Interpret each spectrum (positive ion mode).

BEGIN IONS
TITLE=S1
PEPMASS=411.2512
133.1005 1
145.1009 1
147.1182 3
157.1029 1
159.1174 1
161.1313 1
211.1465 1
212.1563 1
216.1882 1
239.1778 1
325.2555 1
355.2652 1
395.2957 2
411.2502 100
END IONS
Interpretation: Tentative composition C24H36NaO4+. It comes off at 5.7 min.

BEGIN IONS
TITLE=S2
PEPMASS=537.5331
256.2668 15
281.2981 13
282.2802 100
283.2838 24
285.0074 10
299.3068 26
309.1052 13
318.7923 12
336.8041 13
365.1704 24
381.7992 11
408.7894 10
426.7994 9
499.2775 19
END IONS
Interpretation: Tentatively N-[2-(hexadecanoylamino)ethyl]hexadecanamide, CCCCCCCCCCCCCCCC(=O)NCCNC(=O)CCCCCCCCCCCCCCC or a related isomer (C34H68N2O2, [M+H]+). Much of the strong signal is not assigned to this ion. It comes off at 9.8 min.

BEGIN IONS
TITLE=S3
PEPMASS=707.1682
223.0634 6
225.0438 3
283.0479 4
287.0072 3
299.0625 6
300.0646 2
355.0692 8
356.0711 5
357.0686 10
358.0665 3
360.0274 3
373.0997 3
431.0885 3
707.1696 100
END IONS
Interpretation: Likely siloxane background ion. This scan alone may not settle the call. It comes off at 9.5 min.

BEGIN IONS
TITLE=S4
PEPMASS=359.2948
93.0699 20 C7H9+
95.0856 39 C7H11+
107.0854 58 C8H11+
109.1017 57 C8H13+
121.1018 57 C9H13+
133.1020 26 C10H13+
135.1172 100 C10H15+
147.1161 21 C11H15+
149.1326 94 C11H17+
161.1332 24 C12H17+
163.1493 44
195.1396 21
249.1850 24 C16H25O2+
359.2938 45 C24H39O2+ (precursor)
END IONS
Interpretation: Tentatively Lithocholic acid, CC(CCC(=O)O)C1CCC2C3CCC4CC(O)CCC4(C)C3CCC12C (C24H40O3, [M+H-H2O]+). It comes off at 6.9 min.
Possible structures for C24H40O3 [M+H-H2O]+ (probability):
- Lithocholic acid, CC(CCC(=O)O)C1CCC2C3CCC4CC(O)CCC4(C)C3CCC12C (0.59)
- CC(CCC(=O)O)C1CCC2C3CCC4CCCC(O)C4(C)C3CCC12C (0.04)
- 7alpha-Hydroxy-5beta-cholan-24-oic Acid, CC(CCC(=O)O)C1CCC2C3C(O)CC4CCCCC4(C)C3CCC12C (0.03)
- something else (0.34)

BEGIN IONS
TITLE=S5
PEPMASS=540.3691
120.0807 46 C8H10N+ phenylalanine immonium
166.0865 100 C9H12NO2+ (*NC(Cc1ccccc1)C(=O)O)
167.0891 10
201.1631 6 C15H21+
211.1488 9 C16H19+
213.1668 7
215.1800 11 C16H23+
229.1585 10 C16H21O+
248.1282 8 C14H18NO3+ (*C(C)CCC(=O)NC(Cc1ccccc1)C(=O)O)
321.2589 28 C24H33+
339.2691 43 C24H35O+
340.2742 12
504.3474 36 C33H46NO3+
505.3510 17
END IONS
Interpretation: Likely Phe-DCA, CC(CCC(=O)NC(Cc1ccccc1)C(=O)O)C1CCC2C3CCC4CC(O)CCC4(C)C3CC(O)C12C (C33H49NO5, [M+H]+). It comes off at 6.3 min.
Possible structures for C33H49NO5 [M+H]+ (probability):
- Phe-DCA, CC(CCC(=O)NC(Cc1ccccc1)C(=O)O)C1CCC2C3CCC4CC(O)CCC4(C)C3CC(O)C12C (0.73)
- Phenylalanine conjugated chenodeoxycholic acid, CC(CCC(=O)NC(Cc1ccccc1)C(=O)O)C1CCC2C3C(O)CC4CC(O)CCC4(C)C3CCC12C (0.04)
- something else (0.23)

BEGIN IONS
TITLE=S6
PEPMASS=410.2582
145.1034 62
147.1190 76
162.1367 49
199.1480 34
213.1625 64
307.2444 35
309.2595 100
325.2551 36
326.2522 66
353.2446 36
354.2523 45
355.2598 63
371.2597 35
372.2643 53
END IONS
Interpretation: No formula scored well. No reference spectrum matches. It comes off at 5.7 min.

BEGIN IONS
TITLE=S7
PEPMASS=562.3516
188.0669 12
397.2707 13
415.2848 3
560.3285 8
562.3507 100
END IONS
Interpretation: The ion is C33H49NNaO5+. This scan alone may not settle the call. It comes off at 6.3 min.

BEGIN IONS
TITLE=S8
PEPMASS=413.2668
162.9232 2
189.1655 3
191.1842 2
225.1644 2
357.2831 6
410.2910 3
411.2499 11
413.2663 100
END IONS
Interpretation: Tentative composition C24H38NaO4+. It comes off at 5.5 min.

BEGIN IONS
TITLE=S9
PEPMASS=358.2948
85.0284 100 C4H5O2+
86.0322 6
119.0838 3
135.1174 4
144.1004 8
145.1062 3
146.1031 4
197.1916 7
215.2067 4
299.2223 17 C17H31O4+
300.2297 4
310.2538 3
358.2949 33 C20H40NO4+ (precursor)
END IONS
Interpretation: The ion is C20H40NO4+. This scan alone may not settle the call. It comes off at 5.7 min.

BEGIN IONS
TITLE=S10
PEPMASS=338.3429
83.0872 100
88.0753 63 C4H10NO+
102.0913 46 C5H12NO+
109.1000 31
123.1175 37 C9H15+
135.1181 45
153.1282 46 C10H17O+
163.1490 51 C12H19+
284.2952 34 C18H38NO+
303.3031 38
338.3410 52 C22H44NO+ (precursor)
END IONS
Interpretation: The ion is C22H44NO+. This scan alone may not settle the call. It comes off at 9.7 min.

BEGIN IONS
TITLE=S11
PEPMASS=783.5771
195.1359 3
215.1802 3
221.1542 4
337.2530 13 C24H33O+
339.2693 10 C24H35O+
355.2640 33 C24H35O2+
356.2673 8
357.2792 100 C24H37O2+
358.2831 25
373.2732 17 C24H37O3+
374.2806 6
END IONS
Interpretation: Tentatively CC(CCC(=O)O)C1CCC2C3C(O)CC4CC(OC(=O)CCC(C)C5CCC6C7C(O)CC8CC(O)CCC8(C)C7CC(O)C56C)CCC4(C)C3CCC12C or a related isomer (C48H78O8, [M+H]+). It comes off at 6.0 min.
Possible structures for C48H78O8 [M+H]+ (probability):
- CC(CCC(=O)O)C1CCC2C3C(O)CC4CC(OC(=O)CCC(C)C5CCC6C7C(O)CC8CC(O)CCC8(C)C7CC(O)C56C)CCC4(C)C3CCC12C (0.38)
- CC(CCC(=O)OC1CCC2(C)C(C1)CC(O)C1C2CC(O)C2(C)C(C(C)CCC(=O)O)CCC12)C1CCC2C3CCC4CC(O)CCC4(C)C3CC(O)C12C (0.10)
- CC(CCC(=O)OC1CCC2(C)C(C1)CC(O)C1C2CC(O)C2(C)C(C(C)CCC(=O)O)CCC12)C1CCC2C3C(O)CC4CC(O)CCC4(C)C3CCC12C (0.07)
- something else (0.45)

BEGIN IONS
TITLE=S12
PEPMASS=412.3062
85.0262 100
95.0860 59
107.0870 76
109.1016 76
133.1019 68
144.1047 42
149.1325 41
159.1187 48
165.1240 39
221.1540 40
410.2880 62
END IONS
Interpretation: Tentative composition C23H42NO5+. It comes off at 5.4 min.

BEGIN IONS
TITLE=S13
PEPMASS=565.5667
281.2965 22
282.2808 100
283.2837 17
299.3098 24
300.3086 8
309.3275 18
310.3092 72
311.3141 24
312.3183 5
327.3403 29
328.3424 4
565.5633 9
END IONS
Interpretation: The ion is C36H73N2O2+. It comes off at 10.3 min.

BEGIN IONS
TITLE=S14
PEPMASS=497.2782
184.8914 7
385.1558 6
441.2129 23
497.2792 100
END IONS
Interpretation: Tentative composition C28H43NaO4P+. This ion alone may not settle the call. It comes off at 8.3 min.

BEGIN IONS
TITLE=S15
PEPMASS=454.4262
121.1007 14 C9H13+
138.1277 67 C9H16N+
139.1308 9
166.1226 73 C10H16NO+
167.1252 7
184.1331 48 C10H18NO2+
185.1369 6
268.3003 19 C18H38N+
270.3159 100 C18H40N+
271.3206 16
408.4183 23
409.4265 10
436.4148 23 C28H54NO2+
437.4211 10
END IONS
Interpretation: Tentatively 10-(octadecylamino)-10-oxodecanoic acid, CCCCCCCCCCCCCCCCCCNC(=O)CCCCCCCCC(=O)O or a related isomer (C28H55NO3, [M+H]+). Class: Fatty Acyls. It comes off at 9.2 min.
Possible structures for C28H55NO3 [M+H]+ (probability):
- 10-(octadecylamino)-10-oxodecanoic acid, CCCCCCCCCCCCCCCCCCNC(=O)CCCCCCCCC(=O)O (0.69)
- something else (0.31)

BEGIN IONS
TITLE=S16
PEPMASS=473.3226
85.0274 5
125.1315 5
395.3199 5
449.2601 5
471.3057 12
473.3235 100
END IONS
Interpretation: Tentative composition C27H46NaO5+. This scan alone may not settle the call. It comes off at 6.1 min.

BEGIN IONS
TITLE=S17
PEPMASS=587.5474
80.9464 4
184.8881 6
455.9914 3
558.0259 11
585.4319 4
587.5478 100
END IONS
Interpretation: The ion is C36H72N2NaO2+. This ion alone may not settle the call. It comes off at 9.6 min.

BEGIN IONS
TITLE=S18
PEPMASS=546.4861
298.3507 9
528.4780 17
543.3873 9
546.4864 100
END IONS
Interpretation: The ion is C35H64NO3+. This scan alone may not settle the call. It comes off at 8.6 min.

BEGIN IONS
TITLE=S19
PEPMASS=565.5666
281.2952 17 C18H37N2+
282.2799 100 C18H36NO+
283.2833 20
299.3058 22 C18H39N2O+
300.3090 5
309.3266 18 C20H41N2+
310.3111 100 C20H40NO+
311.3139 22
327.3376 19 C20H43N2O+
328.3396 4
565.5670 8 C36H73N2O2+ (precursor)
END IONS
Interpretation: Likely N-[2-(hexadecanoylamino)ethyl]octadecanamide, CCCCCCCCCCCCCCCCCC(=O)NCCNC(=O)CCCCCCCCCCCCCCC or a close isomer (C36H72N2O2, [M+H]+). It comes off at 9.7 min.
Possible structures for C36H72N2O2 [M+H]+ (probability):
- N-[2-(hexadecanoylamino)ethyl]octadecanamide, CCCCCCCCCCCCCCCCCC(=O)NCCNC(=O)CCCCCCCCCCCCCCC (0.73)
- something else (0.27)

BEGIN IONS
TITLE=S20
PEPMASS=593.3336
124.0754 8 C7H10NO+
180.1023 100 C10H14NO2+
181.1059 11
303.1711 56 C17H23N2O3+
304.1737 13
343.1658 9 C19H23N2O4+
344.1728 10
468.2493 9 C26H34N3O5+
END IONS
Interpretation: Tentatively Urobilinogen, CCC1=C(C)C(Cc2[nH]c(Cc3[nH]c(CC4NC(=O)C(C)=C4CC)c(C)c3CCC(=O)O)c(CCC(=O)O)c2C)NC1=O (C33H44N4O6, [M+H]+). It comes off at 5.3 min.
Possible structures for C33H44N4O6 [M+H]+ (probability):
- Urobilinogen, CCC1=C(C)C(Cc2[nH]c(Cc3[nH]c(CC4NC(=O)C(C)=C4CC)c(C)c3CCC(=O)O)c(CCC(=O)O)c2C)NC1=O (0.69)
- CCC1=C(C)C(Cc2[nH]c(Cc3[nH]c(CC4NC(=O)C(CC)=C4C)c(C)c3CCC(=O)O)c(CCC(=O)O)c2C)NC1=O (0.06)
- something else (0.25)

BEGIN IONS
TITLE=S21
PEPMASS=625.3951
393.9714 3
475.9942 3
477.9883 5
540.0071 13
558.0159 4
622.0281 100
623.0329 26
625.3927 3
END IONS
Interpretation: Tentative composition C34H57O10+. This spectrum alone may not be enough to confirm it. Much of the strong signal is not assigned to this ion. It comes off at 6.7 min.

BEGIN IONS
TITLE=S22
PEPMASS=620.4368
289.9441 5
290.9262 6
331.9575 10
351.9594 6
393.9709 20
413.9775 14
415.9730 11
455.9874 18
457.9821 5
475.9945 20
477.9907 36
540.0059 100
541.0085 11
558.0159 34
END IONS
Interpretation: Tentative composition C32H62NO10+. This spectrum alone may not be enough to confirm it. Much of the strong signal is not assigned to this ion. It comes off at 6.7 min.

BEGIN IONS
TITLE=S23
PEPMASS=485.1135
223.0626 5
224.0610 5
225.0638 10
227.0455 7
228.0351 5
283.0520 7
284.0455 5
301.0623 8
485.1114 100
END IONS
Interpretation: Likely siloxane background ion. This scan alone may not settle the call. It comes off at 7.7 min.

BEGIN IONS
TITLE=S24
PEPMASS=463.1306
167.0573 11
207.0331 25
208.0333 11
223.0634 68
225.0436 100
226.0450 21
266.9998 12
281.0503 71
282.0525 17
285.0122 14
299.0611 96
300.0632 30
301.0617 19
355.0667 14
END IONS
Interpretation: No formula scored well. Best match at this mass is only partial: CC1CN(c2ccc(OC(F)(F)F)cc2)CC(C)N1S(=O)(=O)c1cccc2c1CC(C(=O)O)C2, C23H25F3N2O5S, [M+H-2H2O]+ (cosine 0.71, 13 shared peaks). It comes off at 7.7 min.

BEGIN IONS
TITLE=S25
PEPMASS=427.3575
149.0944 6
159.1235 5
163.1117 11 C11H15O+
165.0915 100 C10H13O2+
166.0969 9
173.0982 6
177.0884 6
191.1046 13
192.1089 5
205.1190 10
219.1384 7 C14H19O2+
END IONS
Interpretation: The ion is C29H47O2+. This scan alone may not settle the call. It comes off at 8.2 min.
Possible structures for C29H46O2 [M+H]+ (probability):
- CC(C)=CCCC(C)=CCCC(C)CCCC1(C)CCc2c(C)c(O)c(C)c(C)c2O1 (0.42)
- CC(C)=CCCC(C)=CCCC(C)=CCCC(C)CCc1c(C)c(O)c(C)c(C)c1O (0.06)
- something else (0.52)

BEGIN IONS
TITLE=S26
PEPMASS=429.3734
131.0862 7 C10H11+
133.0968 5
137.0964 10 C9H13O+
159.1154 5
161.1348 5
163.0758 6 C10H11O2+
165.0912 100 C10H13O2+
166.0942 19
205.1189 10
211.1482 4 C16H19+
397.3127 10
END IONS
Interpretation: Ion C29H49O2+, likely [M+H]+ of C29H48O2; structure open. Class: Prenol lipids. It comes off at 6.1 min.
Possible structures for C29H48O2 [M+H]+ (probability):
- Cc1c(C)c2c(c(C)c1O)CCC(C)(C=CCC(C)CCCC(C)CCCC(C)C)O2 (0.19)
- Cc1c(C)c2c(c(C)c1O)CCC(C)(CCCC(C)CCCC(C)CCC1CC1C)O2 (0.05)
- C=C(C)C(CCC(C)CCCC(C)C)CCC1(C)CCc2c(C)c(O)c(C)c(C)c2O1 (0.04)
- CCCCCCCCCCCCCC=CCC1(C)CCc2c(C)c(O)c(C)c(C)c2O1 (0.03)
- something else (0.69)

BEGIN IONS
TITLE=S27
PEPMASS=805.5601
413.1613 4
413.2665 100 C24H38NaO4+
414.2706 33
415.2822 59 C24H40NaO4+
416.2862 20
433.1710 4
433.2891 7 C33H37+
END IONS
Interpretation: Tentatively CC(CCC(=O)O)C1CCC2C3C(O)CC4CC(OC(=O)CCC(C)C5CCC6C7C(O)CC8CC(O)CCC8(C)C7CC(O)C56C)CCC4(C)C3CCC12C or a related isomer (C48H78O8, [M+Na]+). This ion alone may not settle the call. It comes off at 6.0 min.

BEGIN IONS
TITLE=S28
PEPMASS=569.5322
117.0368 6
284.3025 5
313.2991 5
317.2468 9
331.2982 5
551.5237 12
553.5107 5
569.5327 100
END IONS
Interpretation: Likely inorganic or metal-containing ion. This scan alone may not settle the call. It comes off at 8.4 min.

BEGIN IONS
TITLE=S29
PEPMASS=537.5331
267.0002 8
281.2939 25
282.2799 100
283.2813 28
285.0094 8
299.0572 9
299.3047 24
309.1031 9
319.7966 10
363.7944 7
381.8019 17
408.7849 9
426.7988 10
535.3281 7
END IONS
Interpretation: Tentatively N-[2-(hexadecanoylamino)ethyl]hexadecanamide, CCCCCCCCCCCCCCCC(=O)NCCNC(=O)CCCCCCCCCCCCCCC or a related isomer (C34H68N2O2, [M+H]+). It comes off at 10.1 min.

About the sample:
Sample origin: Acinonyx jubatus
Instrument: maXis
Method: C18 UHPLC, maXis Q-TOF, positive mode
Material: feces
Treatment: diet transition phase 1
Extract: 50% methanol
Study: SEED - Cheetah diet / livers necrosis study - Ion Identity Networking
Tags: cheetah, liver, diet, food, fecal
